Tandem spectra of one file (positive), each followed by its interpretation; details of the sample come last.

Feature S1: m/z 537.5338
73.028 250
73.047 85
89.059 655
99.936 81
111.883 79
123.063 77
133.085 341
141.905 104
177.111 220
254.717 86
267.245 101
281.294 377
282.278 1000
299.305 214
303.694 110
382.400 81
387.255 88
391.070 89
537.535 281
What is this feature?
Tentative composition C34H69N2O2+. The call may need more than this one scan. The spectrum may be mixed. Retention time: 4 s. Collision energy 35.
Ranked candidates for C34H68N2O2 [M+H]+: N-[2-(hexadecanoylamino)ethyl]hexadecanamide, CCCCCCCCCCCCCCCC(=O)NCCNC(=O)CCCCCCCCCCCCCCC, p=48% | 2-hexyl-N-[2-(2-hexyldecanoylamino)ethyl]decanamide, CCCCCCCCC(CCCCCC)C(=O)NCCNC(=O)C(CCCCCC)CCCCCCCC, p=3% | not listed, p=49%

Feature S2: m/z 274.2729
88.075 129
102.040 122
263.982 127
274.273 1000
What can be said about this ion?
Tentative composition C16H36NO2+. Retention time: 22 s. Collision energy 35.

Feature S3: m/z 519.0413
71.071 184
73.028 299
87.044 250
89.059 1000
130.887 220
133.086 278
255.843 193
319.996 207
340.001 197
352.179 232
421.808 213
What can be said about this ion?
No confident formula. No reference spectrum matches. The spectrum may be mixed. Retention time: 50 s. Collision energy 35.

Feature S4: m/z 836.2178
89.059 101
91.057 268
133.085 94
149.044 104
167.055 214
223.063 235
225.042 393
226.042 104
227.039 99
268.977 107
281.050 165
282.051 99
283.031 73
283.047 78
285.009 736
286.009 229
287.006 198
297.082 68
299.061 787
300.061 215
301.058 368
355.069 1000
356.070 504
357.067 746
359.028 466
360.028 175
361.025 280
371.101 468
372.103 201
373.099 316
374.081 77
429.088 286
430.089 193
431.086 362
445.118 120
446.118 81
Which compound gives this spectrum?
No confident formula. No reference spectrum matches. Retention time: 95 s. Collision energy 35.

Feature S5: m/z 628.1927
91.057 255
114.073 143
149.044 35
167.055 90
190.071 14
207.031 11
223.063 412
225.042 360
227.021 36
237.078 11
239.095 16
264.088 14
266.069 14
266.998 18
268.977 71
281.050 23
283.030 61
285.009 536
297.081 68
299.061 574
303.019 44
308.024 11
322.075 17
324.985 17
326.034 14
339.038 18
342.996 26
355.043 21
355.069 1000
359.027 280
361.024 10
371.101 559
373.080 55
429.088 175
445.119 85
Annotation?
Likely siloxane background ion. Retention time: 97 s. Collision energy 35.

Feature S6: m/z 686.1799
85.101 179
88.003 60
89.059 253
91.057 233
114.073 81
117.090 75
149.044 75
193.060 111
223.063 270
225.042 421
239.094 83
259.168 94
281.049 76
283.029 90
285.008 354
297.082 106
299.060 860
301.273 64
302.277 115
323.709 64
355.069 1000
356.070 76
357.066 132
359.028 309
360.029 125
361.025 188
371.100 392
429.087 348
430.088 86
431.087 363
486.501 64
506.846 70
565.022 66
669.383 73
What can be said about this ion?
Likely siloxane background ion. The spectrum may be mixed. Retention time: 101 s. Collision energy 35.

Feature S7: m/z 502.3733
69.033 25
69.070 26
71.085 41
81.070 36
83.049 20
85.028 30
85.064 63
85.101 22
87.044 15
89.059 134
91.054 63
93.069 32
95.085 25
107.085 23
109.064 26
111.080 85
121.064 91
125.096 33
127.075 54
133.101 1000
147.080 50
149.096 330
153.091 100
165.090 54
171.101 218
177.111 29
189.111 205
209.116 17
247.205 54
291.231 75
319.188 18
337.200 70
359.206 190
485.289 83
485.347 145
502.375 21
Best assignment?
Tentative composition C27H52NO7+. The spectrum may be mixed. Retention time: 108 s. Collision energy 35.
Ranked candidates for C27H48O7 [M+NH4]+: CCCCCCCCCc1ccc(OCCOCCOCCOCCOCCOCCO)cc1, p=41% | not listed, p=59%

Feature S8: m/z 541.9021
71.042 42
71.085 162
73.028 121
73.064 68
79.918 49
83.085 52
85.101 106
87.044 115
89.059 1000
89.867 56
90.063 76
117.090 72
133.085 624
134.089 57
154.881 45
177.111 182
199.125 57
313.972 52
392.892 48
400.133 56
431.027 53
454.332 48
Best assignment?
No confident formula. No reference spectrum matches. Retention time: 114 s. Collision energy 35.

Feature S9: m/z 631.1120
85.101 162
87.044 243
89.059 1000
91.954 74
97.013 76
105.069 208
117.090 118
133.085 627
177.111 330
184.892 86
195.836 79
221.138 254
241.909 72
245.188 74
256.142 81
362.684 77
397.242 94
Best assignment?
No confident formula. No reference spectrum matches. Retention time: 114 s. Collision energy 35.

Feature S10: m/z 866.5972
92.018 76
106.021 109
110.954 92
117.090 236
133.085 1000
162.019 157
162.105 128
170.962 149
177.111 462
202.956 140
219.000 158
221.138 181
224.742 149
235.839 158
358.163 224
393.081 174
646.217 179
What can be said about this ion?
No confident formula. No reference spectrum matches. The spectrum may be mixed. Retention time: 119 s. Collision energy 35.

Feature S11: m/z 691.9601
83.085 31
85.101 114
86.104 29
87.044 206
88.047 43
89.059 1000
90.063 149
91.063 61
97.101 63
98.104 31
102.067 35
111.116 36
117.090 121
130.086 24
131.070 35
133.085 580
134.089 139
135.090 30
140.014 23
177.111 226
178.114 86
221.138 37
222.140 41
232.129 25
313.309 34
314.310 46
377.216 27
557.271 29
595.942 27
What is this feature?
No confident formula. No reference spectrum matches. Retention time: 123 s. Collision energy 35.

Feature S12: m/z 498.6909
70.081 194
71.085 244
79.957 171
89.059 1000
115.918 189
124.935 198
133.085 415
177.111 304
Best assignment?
No confident formula. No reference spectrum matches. Retention time: 123 s. Collision energy 35.

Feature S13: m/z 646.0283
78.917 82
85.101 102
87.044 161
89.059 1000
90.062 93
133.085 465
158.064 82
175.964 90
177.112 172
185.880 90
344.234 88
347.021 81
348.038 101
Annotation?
No confident formula. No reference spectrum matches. Retention time: 123 s. Collision energy 35.

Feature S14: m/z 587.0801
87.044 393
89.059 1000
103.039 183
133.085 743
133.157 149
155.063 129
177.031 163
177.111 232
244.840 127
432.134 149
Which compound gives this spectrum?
No confident formula. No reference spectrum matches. The spectrum may be mixed. Retention time: 130 s. Collision energy 35.

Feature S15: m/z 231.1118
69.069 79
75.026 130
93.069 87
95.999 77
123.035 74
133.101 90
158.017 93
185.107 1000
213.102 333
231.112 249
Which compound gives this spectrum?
Losses from the precursor: H2O to 213.102, CH2O2 to 185.107. C13H15N2O2+; most likely C13H14N2O2 as [M+H]+. No structure assigned. Retention time: 136 s. Collision energy 35.

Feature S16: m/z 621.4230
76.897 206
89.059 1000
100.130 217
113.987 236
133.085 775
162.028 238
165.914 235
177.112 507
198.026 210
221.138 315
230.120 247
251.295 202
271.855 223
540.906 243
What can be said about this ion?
No confident formula. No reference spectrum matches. The spectrum may be mixed. Retention time: 137 s. Collision energy 35.

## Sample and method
Species: Homo sapiens
Mass spectrometer: Obitrap ID-X Tribrid
Sample: material: tibial bone; decomposition stage: Skeletonised; method: HILIC, positive ESI, metabolomics; clinical group: deceased body donor; time: 219 days post-mortem
Dataset: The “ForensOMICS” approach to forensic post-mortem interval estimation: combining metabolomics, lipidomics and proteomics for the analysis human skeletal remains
